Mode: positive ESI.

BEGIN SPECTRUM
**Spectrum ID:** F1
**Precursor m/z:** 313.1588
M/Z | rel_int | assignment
313.162 | 999 | C14H26NaO6+ (precursor)
149.059 | 261 | C9H9O2+ (loss of C5H17NaO4)
279.137 | 80 | 
105.033 | 44 | C7H5O+
150.059 | 28 | 
297.149 | 23 | 
280.138 | 22 | 
211.074 | 21 | 
311.222 | 19 | 
149.130 | 16 | 
211.173 | 16 | 
277.177 | 15 | 
242.091 | 14 | 
155.042 | 14 | 
237.086 | 14 | 
208.084 | 12 | 
296.188 | 12 | 
311.183 | 12 | 
225.094 | 11 | 
195.062 | 11 | C8H12NaO4+ (loss of C6H14O2)
199.027 | 11 | 
239.075 | 11 | 
125.060 | 10 | 
161.101 | 10 | 
257.122 | 10 | 
129.087 | 10 | 
217.100 | 10 | 
233.157 | 10 | 
END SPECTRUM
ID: Ion C14H26NaO6+, likely [M+Na]+ of C14H26O6; structure open. This ion alone may not settle the call. Confidence 0.74. RT 3.3 min.

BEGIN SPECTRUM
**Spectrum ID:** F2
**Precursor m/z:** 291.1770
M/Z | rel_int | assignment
201.111 | 999 | C10H17O4+ (loss of C4H10O2)
273.170 | 228 | C14H25O5+ (loss of H2O)
202.115 | 170 | 
129.052 | 154 | C6H9O3+ (loss of C8H18O3)
101.058 | 124 | C5H9O2+ (loss of C9H18O4)
111.043 | 120 | C6H7O2+ (loss of C8H20O4)
183.100 | 87 | 
275.201 | 72 | 
274.170 | 67 | 
289.103 | 67 | 
289.141 | 65 | 
99.046 | 54 | 
206.138 | 50 | 
135.111 | 48 | 
191.147 | 48 | 
189.126 | 46 | C13H17O+ (loss of CH10O5)
215.094 | 46 | 
262.033 | 46 | 
182.060 | 44 | 
112.044 | 43 | 
161.098 | 43 | 
211.129 | 43 | C12H19O3+ (loss of C2H8O3)
268.124 | 43 | 
239.121 | 41 | 
111.082 | 39 | 
191.068 | 39 | 
223.140 | 39 | 
227.968 | 39 | 
END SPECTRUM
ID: Ion C14H27O6+, likely [M+H]+ of C14H26O6; structure open. Class: Fatty Acyls. A better scan would help confirm this. Confidence 0.90. RT 3.3 min.
Ranked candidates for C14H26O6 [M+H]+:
bis(2-hydroxybutyl) hexanedioate, CCC(O)COC(=O)CCCCC(=O)OCC(O)CC 0.08
bis(3-hydroxybutyl) hexanedioate, CC(O)CCOC(=O)CCCCC(=O)OCCC(C)O 0.07
bis(3-hydroxy-2-methylpropyl) hexanedioate, CC(CO)COC(=O)CCCCC(=O)OCC(C)CO 0.03
other 0.82

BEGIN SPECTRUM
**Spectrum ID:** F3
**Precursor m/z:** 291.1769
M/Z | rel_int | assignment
201.111 | 999 | C10H17O4+ (loss of C4H10O2)
273.168 | 310 | C14H25O5+ (loss of H2O)
129.053 | 230 | C6H9O3+ (loss of C8H18O3)
111.044 | 171 | C6H7O2+ (loss of C8H20O4)
202.112 | 134 | 
183.102 | 119 | 
101.059 | 78 | C5H9O2+ (loss of C9H18O4)
274.176 | 76 | 
208.090 | 53 | 
262.110 | 53 | 
109.101 | 51 | C8H13+ (loss of C6H14O6)
166.079 | 51 | 
175.147 | 51 | C13H19+ (loss of CH8O6)
203.115 | 51 | 
247.100 | 51 | 
275.146 | 51 | C13H23O6+ (loss of CH4)
155.141 | 49 | C10H19O+ (loss of C4H8O5)
181.050 | 49 | 
110.976 | 47 | 
112.044 | 47 | 
171.079 | 47 | 
191.106 | 47 | C12H15O2+ (loss of C2H12O4)
107.087 | 45 | 
137.090 | 45 | 
176.980 | 45 | 
191.062 | 45 | 
252.972 | 45 | 
105.066 | 43 | 
END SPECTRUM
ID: Ion C14H27O6+, likely [M+H]+ of C14H26O6; structure open. Class: Fatty Acyls. A better scan would help confirm this. Confidence 0.90. RT 3.4 min.
Ranked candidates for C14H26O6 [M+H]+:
bis(2-hydroxybutyl) hexanedioate, CCC(O)COC(=O)CCCCC(=O)OCC(O)CC 0.07
bis(3-hydroxybutyl) hexanedioate, CC(O)CCOC(=O)CCCCC(=O)OCCC(C)O 0.06
other 0.87

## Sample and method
Source: Homo sapiens
Mass spectrometer: maXis
Material: skin swab
Data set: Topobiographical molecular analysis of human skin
